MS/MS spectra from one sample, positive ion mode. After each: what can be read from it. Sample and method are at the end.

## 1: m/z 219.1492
130.0658 (37) [C9H8N+ (C4H11NO lost)],
144.0806 (35) [C10H10N+ (C3H9NO lost)],
145.0799 (148),
146.0867 (58),
158.0935 (39),
159.0908 (125) [C10H11N2+ (C3H8O lost)],
160.1012 (218),
161.1092 (111),
162.1170 (34),
171.0907 (59) [C11H11N2+ (C2H8O lost)],
173.1087 (52) [C11H13N2+ (C2H6O lost)],
175.1223 (608) [C11H15N2+ (C2H4O lost)],
176.1298 (205) [C11H16N2+•],
187.1223 (834) [C12H15N2+ (CH4O lost)],
191.1182 (47) [C11H15N2O+ (C2H4 lost)],
201.1394 (35) [C13H17N2+ (H2O lost)],
219.1491 (999) [C13H19N2O+ precursor]
Interpretation: C13H19N2O+; most likely C13H18N2O as [M+H]+. No structure assigned. It comes off at 2.4 min.

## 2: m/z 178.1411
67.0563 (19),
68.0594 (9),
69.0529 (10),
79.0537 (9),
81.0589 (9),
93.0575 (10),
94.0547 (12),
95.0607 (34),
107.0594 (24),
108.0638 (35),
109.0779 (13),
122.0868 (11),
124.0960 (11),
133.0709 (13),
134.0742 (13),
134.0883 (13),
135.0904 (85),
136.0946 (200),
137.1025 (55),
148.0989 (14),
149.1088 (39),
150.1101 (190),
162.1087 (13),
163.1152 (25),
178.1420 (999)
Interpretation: Tentative composition C11H17N2+. What was isolated is the M+1 isotope of that ion. It comes off at 2.4 min.

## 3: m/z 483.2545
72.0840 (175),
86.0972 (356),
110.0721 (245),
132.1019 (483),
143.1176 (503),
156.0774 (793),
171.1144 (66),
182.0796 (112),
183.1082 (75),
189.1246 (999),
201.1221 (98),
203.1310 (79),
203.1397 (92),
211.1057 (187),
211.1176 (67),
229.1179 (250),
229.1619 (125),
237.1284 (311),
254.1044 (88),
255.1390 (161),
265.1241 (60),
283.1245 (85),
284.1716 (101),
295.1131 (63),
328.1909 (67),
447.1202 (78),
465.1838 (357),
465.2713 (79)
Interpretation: By mass alone: 86.0972 C5H12N+. Tentative formulas, best first: C20H39N2O11+ (80% of fragment height). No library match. It comes off at 2.4 min.

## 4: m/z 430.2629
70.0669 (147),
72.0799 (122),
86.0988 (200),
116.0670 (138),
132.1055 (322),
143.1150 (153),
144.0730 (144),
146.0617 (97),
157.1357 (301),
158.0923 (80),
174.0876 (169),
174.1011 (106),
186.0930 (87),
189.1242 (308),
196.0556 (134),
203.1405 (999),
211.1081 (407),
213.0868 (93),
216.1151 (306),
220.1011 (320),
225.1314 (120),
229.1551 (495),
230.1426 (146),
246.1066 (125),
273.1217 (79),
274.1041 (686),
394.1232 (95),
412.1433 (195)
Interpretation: By mass alone: 72.0799 C4H10N+. Formula: undetermined. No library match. It comes off at 2.5 min.

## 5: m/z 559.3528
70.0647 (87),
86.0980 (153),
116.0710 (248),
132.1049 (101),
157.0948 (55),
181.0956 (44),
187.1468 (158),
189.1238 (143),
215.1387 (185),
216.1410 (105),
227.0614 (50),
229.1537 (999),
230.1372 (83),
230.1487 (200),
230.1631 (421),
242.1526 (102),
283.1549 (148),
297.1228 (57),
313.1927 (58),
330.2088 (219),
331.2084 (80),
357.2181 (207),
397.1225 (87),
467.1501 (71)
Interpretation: By mass alone: 116.0710 C5H10NO2+, 70.0647 C4H8N+. Formula: undetermined. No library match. It comes off at 2.5 min.

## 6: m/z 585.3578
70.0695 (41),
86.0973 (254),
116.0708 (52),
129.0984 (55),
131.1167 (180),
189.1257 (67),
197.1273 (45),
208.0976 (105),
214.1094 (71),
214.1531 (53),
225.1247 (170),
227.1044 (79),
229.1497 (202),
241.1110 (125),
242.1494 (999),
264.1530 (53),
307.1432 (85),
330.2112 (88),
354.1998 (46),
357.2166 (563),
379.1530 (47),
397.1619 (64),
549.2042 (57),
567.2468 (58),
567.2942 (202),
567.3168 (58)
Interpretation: By mass alone: 116.0708 C5H10NO2+, 86.0973 C5H12N+. Formula: undetermined. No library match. It comes off at 2.5 min.

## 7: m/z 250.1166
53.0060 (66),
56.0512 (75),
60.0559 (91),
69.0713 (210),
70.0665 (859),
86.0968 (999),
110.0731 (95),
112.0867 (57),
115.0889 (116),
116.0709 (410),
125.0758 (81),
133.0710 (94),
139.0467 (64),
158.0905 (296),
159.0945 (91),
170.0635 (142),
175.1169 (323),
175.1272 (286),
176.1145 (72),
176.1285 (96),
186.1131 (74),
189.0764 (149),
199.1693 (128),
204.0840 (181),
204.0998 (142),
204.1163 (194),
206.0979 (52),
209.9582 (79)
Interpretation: By mass alone: 116.0709 C5H10NO2+, 86.0968 C5H12N+. Formula: undetermined. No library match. It comes off at 2.5 min.

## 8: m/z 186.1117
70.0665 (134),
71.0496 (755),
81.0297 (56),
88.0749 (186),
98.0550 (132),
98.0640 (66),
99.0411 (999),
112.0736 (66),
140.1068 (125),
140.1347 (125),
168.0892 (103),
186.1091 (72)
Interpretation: C9H16NO3+; most likely C9H15NO3 as [M+H]+. No structure assigned. Much of the strong signal is not assigned to this ion. It comes off at 2.5 min.

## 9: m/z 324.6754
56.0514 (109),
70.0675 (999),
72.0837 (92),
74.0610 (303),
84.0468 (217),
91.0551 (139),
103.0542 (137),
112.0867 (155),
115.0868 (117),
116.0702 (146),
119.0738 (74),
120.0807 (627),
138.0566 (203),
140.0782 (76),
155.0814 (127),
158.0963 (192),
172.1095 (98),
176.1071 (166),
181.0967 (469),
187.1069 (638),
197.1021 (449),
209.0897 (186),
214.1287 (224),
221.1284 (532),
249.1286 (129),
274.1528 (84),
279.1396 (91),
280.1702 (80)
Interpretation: By mass alone: 120.0807 C8H10N+, 116.0702 C5H10NO2+, 115.0868 C5H11N2O+, 103.0542 C8H7+, 91.0551 C7H7+, 74.0610 C3H8NO+. Formula: undetermined. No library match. It comes off at 2.5 min.

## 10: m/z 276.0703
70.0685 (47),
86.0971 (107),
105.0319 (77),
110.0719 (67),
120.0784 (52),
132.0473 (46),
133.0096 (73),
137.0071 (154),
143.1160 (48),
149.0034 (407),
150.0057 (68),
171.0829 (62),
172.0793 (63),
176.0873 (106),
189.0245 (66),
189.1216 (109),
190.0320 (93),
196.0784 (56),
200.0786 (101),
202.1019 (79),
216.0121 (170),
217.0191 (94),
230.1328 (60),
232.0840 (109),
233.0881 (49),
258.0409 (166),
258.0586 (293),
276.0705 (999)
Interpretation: By mass alone: 86.0971 C5H12N+. Formula: undetermined. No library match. It comes off at 2.5 min.

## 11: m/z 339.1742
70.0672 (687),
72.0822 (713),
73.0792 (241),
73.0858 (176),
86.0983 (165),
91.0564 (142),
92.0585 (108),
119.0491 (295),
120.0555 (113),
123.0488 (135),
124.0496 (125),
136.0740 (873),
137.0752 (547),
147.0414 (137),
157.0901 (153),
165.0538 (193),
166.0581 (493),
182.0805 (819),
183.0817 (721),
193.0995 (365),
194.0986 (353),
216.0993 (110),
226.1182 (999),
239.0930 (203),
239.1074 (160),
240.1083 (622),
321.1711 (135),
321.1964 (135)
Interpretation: Tentatively Val-Gly-Tyr, CC(C)C(N)C(=O)NCC(=O)NC(Cc1ccc(O)cc1)C(=O)O or a related isomer (C16H23N3O5, [M+H]+). Class: Polypeptides. What was isolated is the M+1 isotope of that ion. It comes off at 2.5 min.

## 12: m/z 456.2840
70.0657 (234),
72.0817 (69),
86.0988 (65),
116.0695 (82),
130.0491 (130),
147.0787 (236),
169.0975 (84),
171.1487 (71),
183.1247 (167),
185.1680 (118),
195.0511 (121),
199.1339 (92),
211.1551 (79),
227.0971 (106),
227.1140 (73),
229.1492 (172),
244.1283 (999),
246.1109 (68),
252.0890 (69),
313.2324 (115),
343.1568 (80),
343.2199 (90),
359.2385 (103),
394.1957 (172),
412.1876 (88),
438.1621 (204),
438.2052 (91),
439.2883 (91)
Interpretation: By mass alone: 72.0817 C4H10N+, 70.0657 C4H8N+. Formula: undetermined. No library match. It comes off at 2.5 min.

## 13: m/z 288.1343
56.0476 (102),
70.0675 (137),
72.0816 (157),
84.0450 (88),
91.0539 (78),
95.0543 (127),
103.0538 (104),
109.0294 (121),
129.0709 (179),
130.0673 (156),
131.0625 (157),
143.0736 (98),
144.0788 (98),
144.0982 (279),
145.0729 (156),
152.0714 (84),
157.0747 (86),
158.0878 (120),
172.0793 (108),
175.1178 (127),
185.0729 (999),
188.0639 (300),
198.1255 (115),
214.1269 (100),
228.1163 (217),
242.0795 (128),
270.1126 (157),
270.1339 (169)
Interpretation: Tentative composition C15H18N3O3+. Much of the strong signal is not assigned to this ion. It comes off at 2.6 min.

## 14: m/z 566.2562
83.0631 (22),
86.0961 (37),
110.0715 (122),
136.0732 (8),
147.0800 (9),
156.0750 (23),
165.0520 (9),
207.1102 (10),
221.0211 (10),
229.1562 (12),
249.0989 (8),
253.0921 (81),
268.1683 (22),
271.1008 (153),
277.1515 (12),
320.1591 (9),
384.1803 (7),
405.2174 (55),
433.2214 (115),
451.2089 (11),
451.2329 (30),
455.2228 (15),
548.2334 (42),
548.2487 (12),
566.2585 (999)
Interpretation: By mass alone: 86.0961 C5H12N+. Tentative formulas, best first: C26H41NNaO11+ (90% of fragment height). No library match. It comes off at 2.6 min.

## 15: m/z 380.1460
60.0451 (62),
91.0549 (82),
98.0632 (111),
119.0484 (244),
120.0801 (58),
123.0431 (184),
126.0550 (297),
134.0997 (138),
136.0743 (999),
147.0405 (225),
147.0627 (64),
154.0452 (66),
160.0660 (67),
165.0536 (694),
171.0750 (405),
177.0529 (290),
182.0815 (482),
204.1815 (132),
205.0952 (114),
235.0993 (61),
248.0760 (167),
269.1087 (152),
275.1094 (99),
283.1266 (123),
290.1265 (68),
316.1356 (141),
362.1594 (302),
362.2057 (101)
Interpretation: By mass alone: 91.0549 C7H7+, 60.0451 C2H6NO+. Formula: undetermined. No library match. It comes off at 2.6 min.

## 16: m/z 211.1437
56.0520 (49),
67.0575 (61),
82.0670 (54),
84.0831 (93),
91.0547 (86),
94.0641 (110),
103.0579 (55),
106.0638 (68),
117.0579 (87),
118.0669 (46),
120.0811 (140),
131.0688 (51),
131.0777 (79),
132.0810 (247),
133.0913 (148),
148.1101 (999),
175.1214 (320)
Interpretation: Tentative composition C11H19N2O2+. Another ion of the same compound would help confirm this. Much of the strong signal is not assigned to this ion. It comes off at 2.7 min.

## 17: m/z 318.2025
55.0583 (41),
56.0524 (65),
72.0827 (225),
74.0613 (94) [C3H8NO+],
84.0463 (62),
101.0707 (102) [C4H9N2O+],
128.1074 (154) [C7H14NO+ (C7H14N2O4 lost)],
129.1034 (87) [C6H13N2O+ (C8H15NO4 lost)],
173.1275 (999) [C8H17N2O2+ (C6H11NO3 lost)],
201.1230 (183) [C9H17N2O3+ (C5H11NO2 lost)],
217.1554 (52) [C10H21N2O3+ (C4H7NO2 lost)],
318.1984 (49)
Interpretation: Tentatively Thr-Val-Val, CC(C)C(NC(=O)C(NC(=O)C(N)C(C)O)C(C)C)C(=O)O or a related isomer (C14H27N3O5, [M+H]+). It comes off at 2.7 min.
Candidates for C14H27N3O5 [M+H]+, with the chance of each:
- Thr-Val-Val, CC(C)C(NC(=O)C(NC(=O)C(N)C(C)O)C(C)C)C(=O)O (56%)
- other (44%)

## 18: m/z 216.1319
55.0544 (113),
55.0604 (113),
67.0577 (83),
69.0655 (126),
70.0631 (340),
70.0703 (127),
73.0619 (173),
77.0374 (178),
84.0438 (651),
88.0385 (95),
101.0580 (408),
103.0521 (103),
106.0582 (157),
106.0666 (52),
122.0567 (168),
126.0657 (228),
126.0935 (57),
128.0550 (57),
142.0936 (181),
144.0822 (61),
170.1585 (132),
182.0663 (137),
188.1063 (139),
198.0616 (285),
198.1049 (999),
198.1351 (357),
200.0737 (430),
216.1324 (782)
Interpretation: By mass alone: 88.0385 C3H6NO2+. Formula: undetermined. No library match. It comes off at 2.7 min.

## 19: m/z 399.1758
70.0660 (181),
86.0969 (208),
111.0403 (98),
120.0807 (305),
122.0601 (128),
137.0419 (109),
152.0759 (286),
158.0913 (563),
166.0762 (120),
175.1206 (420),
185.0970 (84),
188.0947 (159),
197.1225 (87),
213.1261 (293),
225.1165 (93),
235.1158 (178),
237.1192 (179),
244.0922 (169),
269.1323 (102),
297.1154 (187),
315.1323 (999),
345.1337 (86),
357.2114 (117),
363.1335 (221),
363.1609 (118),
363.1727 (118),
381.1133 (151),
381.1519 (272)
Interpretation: By mass alone: 120.0807 C8H10N+, 86.0969 C5H12N+, 70.0660 C4H8N+. Formula: undetermined. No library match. It comes off at 2.7 min.

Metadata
Source given for the study: vinegar
Instrument: Agilent 5977B,  TripleTOF5600
Sample metadata: material: commercial vinegar
Study: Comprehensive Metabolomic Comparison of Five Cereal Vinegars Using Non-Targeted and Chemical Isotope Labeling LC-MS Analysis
